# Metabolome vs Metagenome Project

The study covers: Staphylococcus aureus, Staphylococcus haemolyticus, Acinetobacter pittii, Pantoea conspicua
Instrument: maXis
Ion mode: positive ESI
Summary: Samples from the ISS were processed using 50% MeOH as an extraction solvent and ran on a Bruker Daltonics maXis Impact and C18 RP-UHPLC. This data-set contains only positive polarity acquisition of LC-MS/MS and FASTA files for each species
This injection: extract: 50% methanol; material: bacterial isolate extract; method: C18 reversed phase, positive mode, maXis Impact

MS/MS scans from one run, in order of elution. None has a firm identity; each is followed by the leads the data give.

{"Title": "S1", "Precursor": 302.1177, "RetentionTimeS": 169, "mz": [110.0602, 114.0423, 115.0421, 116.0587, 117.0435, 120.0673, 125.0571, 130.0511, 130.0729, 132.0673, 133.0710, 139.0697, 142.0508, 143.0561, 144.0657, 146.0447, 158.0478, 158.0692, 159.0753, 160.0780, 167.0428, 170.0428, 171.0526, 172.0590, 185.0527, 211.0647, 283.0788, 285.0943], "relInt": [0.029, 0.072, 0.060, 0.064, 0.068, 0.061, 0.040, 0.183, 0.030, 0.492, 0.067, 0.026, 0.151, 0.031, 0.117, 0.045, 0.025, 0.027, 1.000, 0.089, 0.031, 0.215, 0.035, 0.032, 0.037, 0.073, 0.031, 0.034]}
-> Low-mass fragments fit 159.0753 C6H11N2O3+, 144.0657 C6H10NO3+. Candidate ion formulas, none certain: C12H20N3O4S+ (61% of fragment height). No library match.

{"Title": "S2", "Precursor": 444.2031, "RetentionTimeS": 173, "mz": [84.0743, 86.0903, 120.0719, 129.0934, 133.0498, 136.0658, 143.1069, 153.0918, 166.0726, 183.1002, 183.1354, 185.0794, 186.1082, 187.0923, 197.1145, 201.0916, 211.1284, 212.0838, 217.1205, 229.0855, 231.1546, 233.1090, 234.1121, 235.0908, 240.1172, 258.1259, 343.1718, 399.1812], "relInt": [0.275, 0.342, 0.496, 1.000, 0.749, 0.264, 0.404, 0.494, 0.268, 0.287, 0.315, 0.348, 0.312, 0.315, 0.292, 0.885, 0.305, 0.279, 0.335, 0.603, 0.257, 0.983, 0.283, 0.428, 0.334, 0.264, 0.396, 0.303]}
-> Neutral losses: CH3NO to 399.1812. Low-mass fragments fit 143.1069 C8H15O2+. No confident formula. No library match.

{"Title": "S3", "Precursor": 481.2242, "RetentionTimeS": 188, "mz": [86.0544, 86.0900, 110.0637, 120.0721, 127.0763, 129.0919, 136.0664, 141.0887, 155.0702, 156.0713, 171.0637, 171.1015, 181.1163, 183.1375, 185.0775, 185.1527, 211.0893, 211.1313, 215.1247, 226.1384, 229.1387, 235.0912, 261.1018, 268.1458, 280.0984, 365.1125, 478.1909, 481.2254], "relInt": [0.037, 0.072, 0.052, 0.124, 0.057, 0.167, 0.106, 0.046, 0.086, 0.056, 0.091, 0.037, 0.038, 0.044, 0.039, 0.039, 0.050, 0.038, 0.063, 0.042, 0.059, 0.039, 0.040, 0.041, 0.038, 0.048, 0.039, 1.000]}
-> Low-mass fragments fit 155.0702 C8H11O3+. No confident formula. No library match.

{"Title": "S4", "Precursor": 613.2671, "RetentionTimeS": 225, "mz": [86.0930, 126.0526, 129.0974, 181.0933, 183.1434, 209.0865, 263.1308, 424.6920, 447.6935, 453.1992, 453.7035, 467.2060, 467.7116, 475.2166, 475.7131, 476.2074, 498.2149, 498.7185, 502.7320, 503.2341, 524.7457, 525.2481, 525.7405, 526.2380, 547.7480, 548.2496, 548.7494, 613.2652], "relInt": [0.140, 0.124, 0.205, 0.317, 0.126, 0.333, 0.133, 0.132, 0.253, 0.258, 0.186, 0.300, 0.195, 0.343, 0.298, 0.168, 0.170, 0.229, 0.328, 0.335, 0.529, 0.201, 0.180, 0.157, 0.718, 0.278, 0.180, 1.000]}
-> Neutral losses: C6H10O4 to 467.2060. No confident formula. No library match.

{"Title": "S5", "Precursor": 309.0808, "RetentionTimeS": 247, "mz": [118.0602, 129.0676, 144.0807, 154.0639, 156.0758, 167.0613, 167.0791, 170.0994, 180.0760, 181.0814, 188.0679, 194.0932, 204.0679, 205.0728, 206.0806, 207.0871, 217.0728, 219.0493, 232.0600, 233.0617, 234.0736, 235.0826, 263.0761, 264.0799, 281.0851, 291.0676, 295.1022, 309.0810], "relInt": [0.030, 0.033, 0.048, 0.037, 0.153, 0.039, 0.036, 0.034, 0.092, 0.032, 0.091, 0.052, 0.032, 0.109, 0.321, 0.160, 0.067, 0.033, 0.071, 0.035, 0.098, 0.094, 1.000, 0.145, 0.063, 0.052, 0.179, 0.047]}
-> Neutral losses: CH2O2 to 263.0761. Low-mass fragments fit 156.0758 C6H10N3O2+. Candidate ion formulas, none certain: C10H14N4NaO6+ (79% of fragment height). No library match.

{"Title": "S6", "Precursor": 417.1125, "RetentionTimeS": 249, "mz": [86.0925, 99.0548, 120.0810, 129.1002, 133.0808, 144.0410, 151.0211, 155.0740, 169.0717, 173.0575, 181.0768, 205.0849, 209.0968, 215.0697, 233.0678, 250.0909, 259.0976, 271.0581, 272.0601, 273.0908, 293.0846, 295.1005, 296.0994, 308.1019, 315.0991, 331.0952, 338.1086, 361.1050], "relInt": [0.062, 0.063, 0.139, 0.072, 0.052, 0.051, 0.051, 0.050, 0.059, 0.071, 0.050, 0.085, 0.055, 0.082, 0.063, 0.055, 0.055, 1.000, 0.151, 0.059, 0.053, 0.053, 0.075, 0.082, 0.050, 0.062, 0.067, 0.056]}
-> Low-mass fragments fit 120.0810 C8H10N+, 99.0548 C4H7N2O+. No confident formula. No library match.

{"Title": "S7", "Precursor": 167.0738, "RetentionTimeS": 249, "mz": [74.0154, 77.0421, 78.1068, 84.9615, 93.0338, 93.0575, 94.0651, 95.0507, 103.0546, 107.0563, 109.0281, 110.0638, 111.0459, 121.0309, 121.0765, 122.0349, 125.0294, 126.0250, 130.0084, 130.0709, 135.0182, 136.0242, 138.9988, 139.0457, 145.9941, 146.1191, 149.0637, 158.0462], "relInt": [0.066, 0.140, 0.048, 0.149, 0.074, 0.050, 0.053, 0.523, 0.049, 0.060, 0.050, 0.051, 0.080, 1.000, 0.060, 0.225, 0.049, 0.050, 0.049, 0.047, 0.117, 0.056, 0.049, 0.052, 0.064, 0.057, 0.074, 0.050], "annotation": ["", "C3H9S+", "", "", "", "", "", "", "", "", "", "", "", "C4H9O2S+", "", "", "", "", "", "", "", "", "", "", "", "", "C6H13O2S+", ""]}
-> Best ion formula, uncertain: C6H15O3S+.

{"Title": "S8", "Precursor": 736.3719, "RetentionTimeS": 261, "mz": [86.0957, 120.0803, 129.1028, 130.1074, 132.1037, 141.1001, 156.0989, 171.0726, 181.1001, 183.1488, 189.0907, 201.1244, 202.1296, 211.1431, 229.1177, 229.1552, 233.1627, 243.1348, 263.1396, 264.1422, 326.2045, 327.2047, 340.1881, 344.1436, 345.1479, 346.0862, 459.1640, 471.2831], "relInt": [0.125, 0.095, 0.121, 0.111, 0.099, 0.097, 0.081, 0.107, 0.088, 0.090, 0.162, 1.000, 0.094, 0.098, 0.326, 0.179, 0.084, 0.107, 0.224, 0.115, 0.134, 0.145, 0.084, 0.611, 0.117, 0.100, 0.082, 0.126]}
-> Low-mass fragments fit 129.1028 C6H13N2O+, 120.0803 C8H10N+, 86.0957 C5H12N+. No confident formula. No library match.

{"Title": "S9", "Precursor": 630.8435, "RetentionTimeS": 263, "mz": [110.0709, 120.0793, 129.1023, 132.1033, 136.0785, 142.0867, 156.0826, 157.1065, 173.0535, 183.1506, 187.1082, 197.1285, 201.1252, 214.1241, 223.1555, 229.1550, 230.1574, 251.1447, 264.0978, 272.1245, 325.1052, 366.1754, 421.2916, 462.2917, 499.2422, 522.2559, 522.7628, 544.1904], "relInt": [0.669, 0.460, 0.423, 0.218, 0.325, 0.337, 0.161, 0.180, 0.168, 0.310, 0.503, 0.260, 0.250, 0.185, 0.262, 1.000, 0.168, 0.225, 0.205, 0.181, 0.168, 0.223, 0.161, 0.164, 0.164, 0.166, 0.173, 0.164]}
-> Low-mass fragments fit 142.0867 C7H12NO2+, 129.1023 C6H13N2O+, 110.0709 C5H8N3+. Commonly read as 110.0709 (histidine immonium), though other structures fit. No confident formula. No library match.

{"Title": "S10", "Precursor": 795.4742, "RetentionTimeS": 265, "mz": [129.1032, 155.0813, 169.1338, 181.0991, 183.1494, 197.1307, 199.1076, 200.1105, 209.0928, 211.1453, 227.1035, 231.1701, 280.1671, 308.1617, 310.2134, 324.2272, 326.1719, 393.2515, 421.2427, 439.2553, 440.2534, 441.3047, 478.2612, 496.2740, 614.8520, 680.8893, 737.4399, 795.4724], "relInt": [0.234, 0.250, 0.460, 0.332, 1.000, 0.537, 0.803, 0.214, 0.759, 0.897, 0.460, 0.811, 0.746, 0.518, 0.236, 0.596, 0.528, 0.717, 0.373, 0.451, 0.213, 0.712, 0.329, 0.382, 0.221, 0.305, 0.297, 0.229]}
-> Low-mass fragments fit 169.1338 C9H17N2O+. No confident formula. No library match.

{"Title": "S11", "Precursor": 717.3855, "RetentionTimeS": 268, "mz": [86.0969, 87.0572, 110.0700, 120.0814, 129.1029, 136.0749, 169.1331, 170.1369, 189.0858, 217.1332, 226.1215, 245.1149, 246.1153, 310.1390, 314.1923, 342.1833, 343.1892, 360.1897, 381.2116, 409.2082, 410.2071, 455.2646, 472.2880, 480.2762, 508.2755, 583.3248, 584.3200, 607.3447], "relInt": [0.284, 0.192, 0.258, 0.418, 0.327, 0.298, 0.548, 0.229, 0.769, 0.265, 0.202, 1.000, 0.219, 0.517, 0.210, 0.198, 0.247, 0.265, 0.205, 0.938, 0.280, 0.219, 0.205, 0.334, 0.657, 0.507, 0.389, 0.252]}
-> Low-mass fragments fit 129.1029 C6H13N2O+, 120.0814 C8H10N+, 86.0969 C5H12N+. Commonly read as 120.0814 (phenylalanine immonium), 86.0969 (leucine or isoleucine immonium), though other structures fit. No confident formula. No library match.

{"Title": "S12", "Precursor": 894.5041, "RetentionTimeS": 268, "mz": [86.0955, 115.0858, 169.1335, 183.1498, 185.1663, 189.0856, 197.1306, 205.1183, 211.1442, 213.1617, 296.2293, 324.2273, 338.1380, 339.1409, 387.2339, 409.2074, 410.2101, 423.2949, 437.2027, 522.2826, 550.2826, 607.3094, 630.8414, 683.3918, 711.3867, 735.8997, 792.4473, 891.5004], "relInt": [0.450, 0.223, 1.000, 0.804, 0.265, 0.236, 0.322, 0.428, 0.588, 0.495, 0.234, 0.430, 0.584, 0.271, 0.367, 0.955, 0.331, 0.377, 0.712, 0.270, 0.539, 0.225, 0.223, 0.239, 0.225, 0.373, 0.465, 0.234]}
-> Low-mass fragments fit 169.1335 C9H17N2O+, 115.0858 C5H11N2O+, 86.0955 C5H12N+. Commonly read as 86.0955 (leucine or isoleucine immonium), though other structures fit. No confident formula. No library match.

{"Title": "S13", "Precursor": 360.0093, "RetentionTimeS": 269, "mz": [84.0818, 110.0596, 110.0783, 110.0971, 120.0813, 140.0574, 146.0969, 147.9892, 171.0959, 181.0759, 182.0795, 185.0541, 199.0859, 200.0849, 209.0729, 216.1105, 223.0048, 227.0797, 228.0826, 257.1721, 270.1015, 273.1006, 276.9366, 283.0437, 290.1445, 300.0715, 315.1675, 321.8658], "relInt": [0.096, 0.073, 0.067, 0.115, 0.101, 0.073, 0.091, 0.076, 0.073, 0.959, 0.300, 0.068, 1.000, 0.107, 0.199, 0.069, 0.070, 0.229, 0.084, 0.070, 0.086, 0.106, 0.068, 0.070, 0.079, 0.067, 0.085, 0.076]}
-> Low-mass fragments fit 146.0969 C10H12N+, 120.0813 C8H10N+, 110.0971 C7H12N+. No confident formula. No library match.

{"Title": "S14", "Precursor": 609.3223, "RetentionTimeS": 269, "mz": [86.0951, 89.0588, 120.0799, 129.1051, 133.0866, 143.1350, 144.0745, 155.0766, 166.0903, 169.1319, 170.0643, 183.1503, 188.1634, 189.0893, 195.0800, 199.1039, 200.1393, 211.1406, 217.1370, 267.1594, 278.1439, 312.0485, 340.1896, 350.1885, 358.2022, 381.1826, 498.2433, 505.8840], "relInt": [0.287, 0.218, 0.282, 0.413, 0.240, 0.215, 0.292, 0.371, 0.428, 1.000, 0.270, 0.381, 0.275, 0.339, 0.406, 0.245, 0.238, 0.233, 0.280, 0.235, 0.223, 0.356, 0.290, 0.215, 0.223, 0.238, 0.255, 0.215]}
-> Low-mass fragments fit 133.0866 C6H13O3+, 120.0799 C8H10N+, 89.0588 C4H9O2+. Commonly read as 133.0866 (polyethylene glycol unit), 120.0799 (phenylalanine immonium), 89.0588 (polyethylene glycol unit), though other structures fit. No confident formula. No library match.

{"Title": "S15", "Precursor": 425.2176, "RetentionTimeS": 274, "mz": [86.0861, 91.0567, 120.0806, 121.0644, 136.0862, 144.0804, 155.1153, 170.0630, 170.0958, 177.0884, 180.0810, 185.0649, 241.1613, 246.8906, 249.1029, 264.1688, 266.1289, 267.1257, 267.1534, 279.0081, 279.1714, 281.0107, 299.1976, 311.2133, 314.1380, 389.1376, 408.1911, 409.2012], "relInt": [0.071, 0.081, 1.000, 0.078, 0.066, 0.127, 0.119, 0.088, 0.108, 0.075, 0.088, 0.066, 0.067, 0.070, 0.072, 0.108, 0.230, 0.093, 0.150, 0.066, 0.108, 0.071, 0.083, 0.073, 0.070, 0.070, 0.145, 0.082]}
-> Neutral losses: NH3 to 408.1911. Low-mass fragments fit 170.0958 C12H12N+, 144.0804 C10H10N+, 136.0862 C7H10N3+, 120.0806 C8H10N+. Commonly read as 120.0806 (phenylalanine immonium), though other structures fit. No confident formula. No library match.

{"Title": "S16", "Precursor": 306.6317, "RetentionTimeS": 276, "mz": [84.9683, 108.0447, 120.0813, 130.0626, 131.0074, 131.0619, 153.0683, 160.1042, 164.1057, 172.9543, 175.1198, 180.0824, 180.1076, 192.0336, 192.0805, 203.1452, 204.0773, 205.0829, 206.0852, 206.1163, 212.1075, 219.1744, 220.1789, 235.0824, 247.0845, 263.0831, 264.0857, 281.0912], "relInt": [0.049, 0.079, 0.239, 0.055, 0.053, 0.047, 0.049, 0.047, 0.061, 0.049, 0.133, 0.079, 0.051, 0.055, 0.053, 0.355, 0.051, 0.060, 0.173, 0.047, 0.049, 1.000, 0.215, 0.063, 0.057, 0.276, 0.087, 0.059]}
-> No confident formula. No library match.

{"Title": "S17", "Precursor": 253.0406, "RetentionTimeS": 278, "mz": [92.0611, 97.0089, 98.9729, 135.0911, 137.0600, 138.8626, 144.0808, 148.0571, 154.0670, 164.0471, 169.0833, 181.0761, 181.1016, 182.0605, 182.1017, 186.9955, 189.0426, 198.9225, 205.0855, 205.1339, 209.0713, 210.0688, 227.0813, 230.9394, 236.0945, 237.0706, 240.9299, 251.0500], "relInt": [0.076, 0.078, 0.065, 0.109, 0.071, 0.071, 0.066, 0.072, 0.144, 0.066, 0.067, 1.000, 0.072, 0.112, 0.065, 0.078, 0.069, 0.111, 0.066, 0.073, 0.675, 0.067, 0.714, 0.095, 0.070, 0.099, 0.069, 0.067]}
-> No confident formula. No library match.

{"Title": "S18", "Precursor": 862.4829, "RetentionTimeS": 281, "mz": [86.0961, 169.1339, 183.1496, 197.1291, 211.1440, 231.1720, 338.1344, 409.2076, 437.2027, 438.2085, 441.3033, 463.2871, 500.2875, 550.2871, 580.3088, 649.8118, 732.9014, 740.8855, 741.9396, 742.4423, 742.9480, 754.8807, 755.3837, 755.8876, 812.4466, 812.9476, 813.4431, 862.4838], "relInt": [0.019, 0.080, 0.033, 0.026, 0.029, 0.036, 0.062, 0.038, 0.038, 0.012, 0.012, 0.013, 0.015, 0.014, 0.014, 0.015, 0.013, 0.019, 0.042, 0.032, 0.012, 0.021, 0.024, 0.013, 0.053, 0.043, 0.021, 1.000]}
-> Low-mass fragments fit 169.1339 C9H17N2O+, 86.0961 C5H12N+. Commonly read as 86.0961 (leucine or isoleucine immonium), though other structures fit. No confident formula. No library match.

{"Title": "S19", "Precursor": 266.1071, "RetentionTimeS": 283, "mz": [52.9723, 95.0859, 97.0508, 108.0182, 122.0469, 125.0469, 134.0439, 143.0372, 150.0411, 151.0469, 152.0555, 153.0204, 165.0262, 165.9911, 170.0518, 181.0162, 182.0492, 183.0228, 184.0228, 198.0452, 199.0456, 200.0406, 205.0782, 206.0768, 210.0442, 211.0445, 248.9376, 266.1039], "relInt": [0.024, 0.035, 0.047, 0.036, 0.029, 0.058, 0.030, 0.030, 0.291, 0.045, 0.037, 0.029, 0.023, 0.029, 0.068, 0.064, 0.135, 0.140, 0.025, 1.000, 0.152, 0.068, 0.028, 0.042, 0.283, 0.028, 0.027, 0.025], "annotation": ["", "", "", "", "", "", "", "", "C5H4N5O+", "", "", "", "", "", "", "", "C6H8N5S+", "", "", "C6H8N5OS+", "", "", "", "", "C7H8N5OS+", "", "", "precursor"]}
-> Ion C11H16N5OS+, likely [M+H]+ of C11H15N5OS; structure open.
Possible structures for C11H15N5OS [M+H]+ (probability): CSc1nc(NCC=C(C)C)c2[nH]c(=O)[nH]c2n1 (in silico): 0.14; something else: 0.86
